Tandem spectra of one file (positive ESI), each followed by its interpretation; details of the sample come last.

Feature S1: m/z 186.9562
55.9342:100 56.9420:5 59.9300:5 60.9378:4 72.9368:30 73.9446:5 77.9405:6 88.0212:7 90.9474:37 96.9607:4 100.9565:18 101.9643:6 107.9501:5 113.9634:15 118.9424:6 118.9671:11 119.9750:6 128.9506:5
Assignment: Likely inorganic or metal-containing ion. Confidence 0.80. RT 7.9 min.

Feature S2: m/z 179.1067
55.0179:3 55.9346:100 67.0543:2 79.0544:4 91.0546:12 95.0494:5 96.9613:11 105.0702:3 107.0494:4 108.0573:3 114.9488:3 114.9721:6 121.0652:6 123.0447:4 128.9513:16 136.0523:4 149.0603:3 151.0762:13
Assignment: Likely formula C11H14O2 ([M+H]+, ion C11H15O2+). Much of the strong signal is not assigned to this ion. RT 7.9 min.

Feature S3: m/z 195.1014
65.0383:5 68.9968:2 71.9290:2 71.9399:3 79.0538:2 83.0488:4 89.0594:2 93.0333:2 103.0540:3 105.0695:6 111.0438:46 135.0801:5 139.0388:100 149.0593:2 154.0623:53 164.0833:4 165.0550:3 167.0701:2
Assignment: Composition C11H15O3+; not identified further. Confidence 1.00. RT 8.0 min.
Peak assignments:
154.0623 C8H10O3+•
139.0388 C7H7O3+ (loss of C4H8)
135.0801 C9H11O+ (loss of C2H4O2)
111.0438 C6H7O2+ (loss of C5H8O)
105.0695 C8H9+ (loss of C3H6O3)
83.0488 C5H7O+
65.0383 C5H5+

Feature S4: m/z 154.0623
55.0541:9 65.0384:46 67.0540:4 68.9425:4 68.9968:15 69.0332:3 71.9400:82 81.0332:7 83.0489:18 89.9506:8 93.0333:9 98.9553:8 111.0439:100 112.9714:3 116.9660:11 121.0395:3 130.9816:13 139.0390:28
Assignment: By mass alone: 139.0390 C7H7O3+, 111.0439 C6H7O2+, 93.0333 C6H5O+, 83.0489 C5H7O+, 81.0332 C5H5O+, 65.0384 C5H5+, 55.0541 C4H7+. RT 8.0 min.

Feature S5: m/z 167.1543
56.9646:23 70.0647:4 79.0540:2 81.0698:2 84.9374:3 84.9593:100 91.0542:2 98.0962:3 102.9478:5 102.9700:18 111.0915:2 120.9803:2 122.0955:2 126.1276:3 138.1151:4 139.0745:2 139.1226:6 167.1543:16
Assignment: Ion formula probably C10H19N2+. The call may need more than this one scan. Much of the strong signal is not assigned to this ion. RT 8.0 min.

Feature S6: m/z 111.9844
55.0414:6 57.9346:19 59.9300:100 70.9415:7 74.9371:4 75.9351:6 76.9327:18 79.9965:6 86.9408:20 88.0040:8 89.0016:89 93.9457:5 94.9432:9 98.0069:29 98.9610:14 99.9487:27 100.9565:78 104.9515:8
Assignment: Likely inorganic or metal-containing ion. Confidence 0.80. RT 8.0 min.

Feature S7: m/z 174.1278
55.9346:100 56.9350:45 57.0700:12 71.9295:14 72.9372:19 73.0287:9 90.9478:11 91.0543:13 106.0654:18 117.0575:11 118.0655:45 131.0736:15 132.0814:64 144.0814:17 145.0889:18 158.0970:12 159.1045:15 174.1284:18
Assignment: Composition C12H16N+; not identified further. This ion alone may not settle the call. Confidence 0.93. RT 8.0 min.
Peak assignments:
174.1284 precursor
159.1045 C11H13N+•
158.0970 C11H12N+ (loss of CH4)
145.0889 C10H11N+•
144.0814 C10H10N+ (loss of C2H6)
132.0814 C9H10N+ (loss of C3H6)
131.0736 C9H9N+•
118.0655 C8H8N+ (loss of C4H8)
117.0575 C8H7N+•
106.0654 C7H8N+ (loss of C5H8)
91.0543 C7H7+ (loss of C5H9N)
57.0700 C4H9+

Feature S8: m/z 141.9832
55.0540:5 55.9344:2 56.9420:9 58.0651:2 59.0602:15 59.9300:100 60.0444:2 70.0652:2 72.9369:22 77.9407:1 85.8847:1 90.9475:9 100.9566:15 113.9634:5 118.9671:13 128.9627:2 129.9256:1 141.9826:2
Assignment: Likely inorganic or metal-containing ion. Confidence 0.80. RT 8.0 min.

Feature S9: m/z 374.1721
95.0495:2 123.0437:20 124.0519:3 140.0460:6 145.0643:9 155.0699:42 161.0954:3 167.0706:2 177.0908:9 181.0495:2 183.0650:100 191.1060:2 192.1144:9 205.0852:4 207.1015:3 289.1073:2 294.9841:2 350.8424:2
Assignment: Candidate ion formulas, none certain: C19H24N3O5+, score 0.14. By mass alone: 155.0699 C8H11O3+, 123.0437 C7H7O2+. RT 8.1 min.

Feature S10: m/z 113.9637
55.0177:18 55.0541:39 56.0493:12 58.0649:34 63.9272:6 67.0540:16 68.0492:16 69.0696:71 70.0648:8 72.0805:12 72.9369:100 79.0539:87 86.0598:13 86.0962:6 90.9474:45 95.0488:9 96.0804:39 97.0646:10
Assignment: Probably not a sample metabolite as such: iron adduct ion, FeC2H4NO+. A better scan would help confirm this. Confidence 0.95. RT 8.1 min.

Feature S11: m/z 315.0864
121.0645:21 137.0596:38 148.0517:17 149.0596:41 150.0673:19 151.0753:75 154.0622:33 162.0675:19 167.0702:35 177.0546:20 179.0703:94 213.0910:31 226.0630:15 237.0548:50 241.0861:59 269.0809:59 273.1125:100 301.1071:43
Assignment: Likely formula C17H14O6 ([M+H]+, ion C17H15O6+). Confidence 0.86. RT 8.2 min.
Peak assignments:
269.0809 C16H13O4+ (loss of CH2O2)
241.0861 C15H13O3+ (loss of C2H2O3)
237.0548 C15H9O3+ (loss of C2H6O3)
213.0910 C14H13O2+
179.0703 C10H11O3+
177.0546 C10H9O3+
167.0702 C9H11O3+
162.0675 C10H10O2+•
154.0622 C8H10O3+•
151.0753 C9H11O2+
150.0673 C9H10O2+•
149.0596 C9H9O2+
148.0517 C9H8O2+•
137.0596 C8H9O2+
121.0645 C8H9O+
Structure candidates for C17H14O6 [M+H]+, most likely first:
Pisatin, COc1ccc2c(c1)OCC1(O)c3cc4c(cc3OC21)OCO4, p=0.20
COc1ccc(-c2oc3c(=O)cc(C)oc3c2CC(=O)O)cc1, p=0.05
something else, p=0.75

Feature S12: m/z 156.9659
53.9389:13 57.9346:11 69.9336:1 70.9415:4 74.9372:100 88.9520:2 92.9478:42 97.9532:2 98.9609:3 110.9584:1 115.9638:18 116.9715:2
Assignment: Likely inorganic or metal-containing ion. Confidence 0.80. RT 8.2 min.

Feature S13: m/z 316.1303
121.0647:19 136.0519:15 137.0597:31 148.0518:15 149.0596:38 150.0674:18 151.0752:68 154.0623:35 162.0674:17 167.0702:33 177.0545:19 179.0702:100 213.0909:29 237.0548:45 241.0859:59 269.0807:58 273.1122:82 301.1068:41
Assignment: Probably not a sample metabolite as such: calcium adduct ion, CaC12H24N2O5+. Confidence 0.59. RT 8.2 min.

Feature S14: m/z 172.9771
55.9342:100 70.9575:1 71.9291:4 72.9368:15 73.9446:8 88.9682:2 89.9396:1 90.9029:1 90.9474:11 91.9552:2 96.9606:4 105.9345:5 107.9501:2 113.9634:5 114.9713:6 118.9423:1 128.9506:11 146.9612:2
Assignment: Likely inorganic or metal-containing ion. Confidence 0.80. RT 8.3 min.

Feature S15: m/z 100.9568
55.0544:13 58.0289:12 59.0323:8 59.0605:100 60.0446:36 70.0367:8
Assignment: Not annotated. RT 8.3 min.

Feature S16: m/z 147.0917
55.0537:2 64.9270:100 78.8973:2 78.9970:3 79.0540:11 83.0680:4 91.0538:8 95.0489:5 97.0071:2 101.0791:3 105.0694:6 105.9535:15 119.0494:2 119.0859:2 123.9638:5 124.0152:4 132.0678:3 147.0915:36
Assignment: Ion formula probably C9H11N2+. The call may need more than this one scan. Much of the strong signal is not assigned to this ion. RT 8.3 min.

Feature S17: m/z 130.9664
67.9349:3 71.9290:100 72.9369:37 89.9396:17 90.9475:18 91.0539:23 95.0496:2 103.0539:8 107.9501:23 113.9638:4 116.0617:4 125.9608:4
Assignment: Likely inorganic or metal-containing ion. Confidence 0.80. RT 8.3 min.

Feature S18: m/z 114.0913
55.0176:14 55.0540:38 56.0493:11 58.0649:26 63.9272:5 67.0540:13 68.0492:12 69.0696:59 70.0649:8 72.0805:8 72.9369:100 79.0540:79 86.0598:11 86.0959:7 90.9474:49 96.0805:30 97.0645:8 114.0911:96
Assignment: Likely formula C6H11NO ([M+H]+, ion C6H12NO+). Confidence 0.79. RT 8.4 min.
Peak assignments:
114.0911 precursor
97.0645 C6H9O+ (loss of NH3)
96.0805 C6H10N+ (loss of H2O)
86.0959 C5H12N+ (loss of CO)
86.0598 C4H8NO+ (loss of C2H4)
79.0540 C6H7+ (loss of H2O + NH3)
72.0805 C4H10N+ (loss of C2H2O)
70.0649 C4H8N+ (loss of C2H4O)
69.0696 C5H9+ (loss of CH3NO)
68.0492 C4H6N+ (loss of C2H6O)
67.0540 C5H7+ (loss of CH5NO)
58.0649 C3H8N+ (loss of C3H4O)
56.0493 C3H6N+ (loss of C3H6O)
55.0540 C4H7+ (loss of C2H5NO)
55.0176 C3H3O+ (loss of C3H9N)
Structure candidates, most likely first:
Caprolactam, OC1=NCCCCC1 as [M+H]+, p=0.12
Aminocaproic acid, NCCCCCC(=O)O as [M+H-H2O]+, p=0.04
Leucine, CC(C)CC(N)C(=O)O as [M+H-H2O]+, p=0.04
3-iminohexan-2-one, CCCC(=N)C(C)=O as [M+H]+, p=0.03
something else, p=0.77

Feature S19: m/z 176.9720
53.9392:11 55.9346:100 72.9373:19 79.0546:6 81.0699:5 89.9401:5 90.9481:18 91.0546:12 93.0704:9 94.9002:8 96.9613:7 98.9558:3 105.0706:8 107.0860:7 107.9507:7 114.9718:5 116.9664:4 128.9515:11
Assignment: Likely inorganic or metal-containing ion. Confidence 0.80. RT 8.4 min.

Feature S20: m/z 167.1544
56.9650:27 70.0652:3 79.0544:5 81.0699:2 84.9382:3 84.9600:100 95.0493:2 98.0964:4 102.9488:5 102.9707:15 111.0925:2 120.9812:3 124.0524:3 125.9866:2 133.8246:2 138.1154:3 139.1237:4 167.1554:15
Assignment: Ion formula probably C10H19N2+. The call may need more than this one scan. Much of the strong signal is not assigned to this ion. RT 8.4 min.

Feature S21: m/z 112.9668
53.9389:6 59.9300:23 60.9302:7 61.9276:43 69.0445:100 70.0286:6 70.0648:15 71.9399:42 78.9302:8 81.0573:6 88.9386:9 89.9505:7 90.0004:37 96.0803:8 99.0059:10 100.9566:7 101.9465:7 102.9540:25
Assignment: Likely inorganic or metal-containing ion. Confidence 0.80. RT 8.4 min.

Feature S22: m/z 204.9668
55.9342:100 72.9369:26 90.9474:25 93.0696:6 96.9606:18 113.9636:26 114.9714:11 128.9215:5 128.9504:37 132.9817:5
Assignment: Likely inorganic or metal-containing ion. Confidence 0.80. RT 8.4 min.

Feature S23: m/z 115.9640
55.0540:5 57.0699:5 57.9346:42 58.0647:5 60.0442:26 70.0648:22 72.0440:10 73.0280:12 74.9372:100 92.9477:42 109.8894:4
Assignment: Probably not a sample metabolite as such: nickel adduct ion, NiC2H4NO+. Confidence 0.86. RT 8.4 min.

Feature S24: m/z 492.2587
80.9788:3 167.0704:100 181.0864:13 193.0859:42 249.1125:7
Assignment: Ion formula probably C26H38NO8+. Confidence 0.68. RT 8.4 min.
Peak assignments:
249.1125 C14H17O4+
193.0859 C11H13O3+
181.0864 C10H13O3+
167.0704 C9H11O3+

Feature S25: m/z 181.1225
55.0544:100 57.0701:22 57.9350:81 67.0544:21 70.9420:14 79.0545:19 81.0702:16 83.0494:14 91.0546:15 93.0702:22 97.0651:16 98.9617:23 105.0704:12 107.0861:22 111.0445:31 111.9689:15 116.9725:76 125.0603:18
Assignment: Likely formula C11H16O2 ([M+H]+, ion C11H17O2+). Confidence 0.79. RT 8.5 min.
Peak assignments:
125.0603 C7H9O2+ (loss of C4H8)
111.0445 C6H7O2+ (loss of C5H10)
107.0861 C8H11+ (loss of C3H6O2)
105.0704 C8H9+ (loss of C3H8O2)
97.0651 C6H9O+ (loss of C5H8O)
93.0702 C7H9+ (loss of C4H8O2)
91.0546 C7H7+ (loss of C4H10O2)
83.0494 C5H7O+ (loss of C6H10O)
81.0702 C6H9+
79.0545 C6H7+
67.0544 C5H7+
57.0701 C4H9+
55.0544 C4H7+
Structure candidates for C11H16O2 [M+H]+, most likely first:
Dihydroactinidiolide, CC1(C)CCCC2(C)OC(=O)C=C12, p=0.05
3,4-dimethyl-1-oxaspiro[4.5]dec-3-en-2-one, CC1=C(C)C2(CCCCC2)OC1=O, p=0.05
something else, p=0.90

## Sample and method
Species: Piper
Acquired on: Orbitrap ID-X
Preparation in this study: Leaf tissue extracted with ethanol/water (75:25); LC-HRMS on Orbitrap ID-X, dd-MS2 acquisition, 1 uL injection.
Material: leaf
Extract: ethanol/water 75:25
Method: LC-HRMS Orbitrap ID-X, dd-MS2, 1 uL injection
Dataset: Piper Plants LC-HRMS Screening
Tags: Piper, Plants, DDA Acquisition, Alkaloids
